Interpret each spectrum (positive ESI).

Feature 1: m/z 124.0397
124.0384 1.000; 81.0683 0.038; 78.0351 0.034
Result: Best ion formula, uncertain: C6H6NO2+. This scan alone may not settle the call. tR 598 s.

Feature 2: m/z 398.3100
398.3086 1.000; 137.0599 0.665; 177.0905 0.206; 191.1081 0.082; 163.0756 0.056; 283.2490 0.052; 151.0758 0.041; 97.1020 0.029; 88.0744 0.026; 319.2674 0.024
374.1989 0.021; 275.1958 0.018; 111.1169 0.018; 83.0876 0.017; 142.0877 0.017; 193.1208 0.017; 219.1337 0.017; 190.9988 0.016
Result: By mass alone: 151.0758 C9H11O2+, 137.0599 C8H9O2+. Formula: undetermined. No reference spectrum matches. tR 599 s.

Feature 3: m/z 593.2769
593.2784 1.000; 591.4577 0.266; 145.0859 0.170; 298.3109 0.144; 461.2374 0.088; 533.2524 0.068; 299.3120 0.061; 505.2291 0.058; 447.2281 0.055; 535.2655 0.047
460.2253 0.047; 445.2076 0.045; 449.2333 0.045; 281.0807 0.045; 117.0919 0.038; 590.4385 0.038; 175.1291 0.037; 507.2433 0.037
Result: Best ion formula, uncertain: C35H37N4O5+. This scan alone may not settle the call. tR 595 s.

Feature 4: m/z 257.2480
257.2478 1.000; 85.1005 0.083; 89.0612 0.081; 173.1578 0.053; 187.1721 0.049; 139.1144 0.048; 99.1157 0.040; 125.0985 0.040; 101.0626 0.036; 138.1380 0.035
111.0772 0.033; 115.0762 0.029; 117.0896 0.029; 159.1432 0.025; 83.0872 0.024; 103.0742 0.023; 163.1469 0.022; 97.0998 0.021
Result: Best ion formula, uncertain: C16H33O2+. Possibly formed in the source. tR 599 s.

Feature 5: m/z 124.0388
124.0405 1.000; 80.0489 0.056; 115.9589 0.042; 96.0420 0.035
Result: Composition C6H6NO2+; not identified further. This scan alone may not settle the call. tR 598 s.

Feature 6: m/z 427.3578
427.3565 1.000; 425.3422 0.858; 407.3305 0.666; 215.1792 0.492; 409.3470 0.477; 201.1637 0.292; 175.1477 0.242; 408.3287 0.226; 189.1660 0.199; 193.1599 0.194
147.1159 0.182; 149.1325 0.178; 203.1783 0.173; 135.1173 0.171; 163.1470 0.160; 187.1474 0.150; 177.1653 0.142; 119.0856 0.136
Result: Ion C29H47O2+, likely [M+H]+ of C29H46O2; structure open. tR 604 s.

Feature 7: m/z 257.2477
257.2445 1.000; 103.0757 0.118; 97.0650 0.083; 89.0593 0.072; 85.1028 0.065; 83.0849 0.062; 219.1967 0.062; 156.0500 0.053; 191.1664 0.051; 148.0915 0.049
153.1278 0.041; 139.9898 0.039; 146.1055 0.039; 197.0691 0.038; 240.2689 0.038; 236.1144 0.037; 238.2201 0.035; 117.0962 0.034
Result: By mass alone: 103.0757 C5H11O2+, 89.0593 C4H9O2+, 83.0849 C6H11+. Ranked ion formulas (unconfirmed): C16H33O2+ (score 0.29, explains 30%). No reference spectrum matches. tR 599 s.

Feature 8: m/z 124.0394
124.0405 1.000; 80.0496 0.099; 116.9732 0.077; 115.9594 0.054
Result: Composition C6H6NO2+; not identified further. This scan alone may not settle the call. tR 594 s.

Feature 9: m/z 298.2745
257.2469 1.000 C16H33O2+; 239.2371 0.350 C16H31O+; 275.2585 0.296; 258.2510 0.198; 85.1015 0.121 C6H13+; 89.0618 0.080; 95.0866 0.064; 187.1702 0.056 C11H23O2+; 240.2389 0.054; 173.1520 0.048
103.0762 0.047 C5H11O2+; 298.2729 0.047 C18H36NO2+ precursor; 121.1015 0.043 C9H13+; 97.1005 0.043 C7H13+; 121.0852 0.039; 137.1357 0.038; 237.2248 0.037; 83.0831 0.036
Result: Composition C18H36NO2+; not identified further. This scan alone may not settle the call. tR 601 s.

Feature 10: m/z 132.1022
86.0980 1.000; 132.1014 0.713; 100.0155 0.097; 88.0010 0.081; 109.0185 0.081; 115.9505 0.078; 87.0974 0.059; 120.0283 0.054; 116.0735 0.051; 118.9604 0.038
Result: Best ion formula, uncertain: C6H14NO2+. This scan alone may not settle the call. tR 600 s.

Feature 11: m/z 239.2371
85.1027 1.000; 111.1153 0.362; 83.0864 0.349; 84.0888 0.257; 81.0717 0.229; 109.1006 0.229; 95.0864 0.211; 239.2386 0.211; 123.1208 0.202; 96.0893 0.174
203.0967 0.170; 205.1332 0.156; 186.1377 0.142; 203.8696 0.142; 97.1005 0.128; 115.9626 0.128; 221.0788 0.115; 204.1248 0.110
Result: Best ion formula, uncertain: C16H31O+. Much of the strong signal is not assigned to this ion. tR 599 s.

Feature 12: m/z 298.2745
257.2474 1.000 C16H33O2+; 239.2386 0.339; 275.2583 0.301; 258.2508 0.183; 240.2392 0.101; 85.1013 0.090 C6H13+; 276.2606 0.073; 95.0862 0.062 C7H11+; 83.0864 0.060 C6H11+; 81.0711 0.059
97.1009 0.037; 117.0909 0.035; 83.0482 0.034; 137.1312 0.032; 123.1184 0.030; 131.1050 0.029; 101.0582 0.026; 159.1357 0.026
Result: Composition C18H36NO2+; not identified further. This scan alone may not settle the call. tR 604 s.

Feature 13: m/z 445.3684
165.0911 1.000 C10H13O2+; 427.3582 0.895 C29H47O2+; 445.3668 0.551 C29H49O3+ precursor; 151.0750 0.298 C9H11O2+; 205.1240 0.196; 428.3583 0.169; 166.0971 0.167; 183.0417 0.139; 429.3396 0.139; 331.2137 0.122
443.3128 0.111; 275.2807 0.102; 219.1383 0.091 C14H19O2+; 231.1368 0.091; 443.3599 0.079; 313.2007 0.069; 191.1051 0.066; 155.0091 0.065
Result: Ion C29H49O3+, likely [M+H]+ of C29H48O3; structure open. Class: Prenol lipids. tR 602 s.

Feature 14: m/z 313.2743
299.2576 1.000 C18H35O3+; 141.1275 0.474 C9H17O+; 75.0444 0.401 C3H7O2+; 300.2646 0.324; 125.1318 0.205 C9H17+; 97.0997 0.174; 263.2361 0.159 C18H31O+; 292.6977 0.156; 111.1150 0.153; 303.6945 0.153
221.2266 0.147 C16H29+; 311.1544 0.138; 245.2261 0.135 C18H29+; 179.1777 0.131; 303.9240 0.128; 81.0651 0.122; 107.0798 0.116; 292.1885 0.116
Result: Best ion formula, uncertain: C19H37O3+. tR 595 s.

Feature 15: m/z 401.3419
137.0600 1.000 C8H9O2+; 177.0898 0.276; 399.3121 0.171; 191.1047 0.167; 401.3416 0.162 C27H45O2+ precursor; 163.0745 0.087 C10H11O2+; 138.0629 0.082; 151.0763 0.060 C9H11O2+; 193.1211 0.046; 275.2011 0.040
111.1173 0.038; 125.1320 0.035; 398.3131 0.028; 113.1353 0.027; 165.0940 0.024; 141.1637 0.022; 139.1474 0.021
Result: Composition C27H45O2+; not identified further. This scan alone may not settle the call. tR 597 s.
Possible structures for C27H44O2 [M+H]+ (probability): 2,8-dimethyl-2-(4,8,12-trimethyltridecyl)chromen-6-ol, Cc1cc(O)cc2c1OC(C)(CCCC(C)CCCC(C)CCCC(C)C)C=C2: 17%; CC(=CCCC(C)CCCC1(C)CCc2cc(O)cc(C)c2O1)CCCC(C)C: 6%; CC(C)=CCCC(C)CCCC(C)CCCC1(C)CCc2cc(O)cc(C)c2O1: 4%; CC(=CCCC1(C)CCc2cc(O)cc(C)c2O1)CCCC(C)CCCC(C)C: 4%; not listed: 69%

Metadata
Organism or sample type: Mus musculus
MS platform: maXis
Study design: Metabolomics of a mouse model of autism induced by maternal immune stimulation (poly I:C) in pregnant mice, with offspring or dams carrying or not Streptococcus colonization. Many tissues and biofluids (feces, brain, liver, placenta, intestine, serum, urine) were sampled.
Treatment: poly I:C, no Streptococcus
Material: cecum
Project: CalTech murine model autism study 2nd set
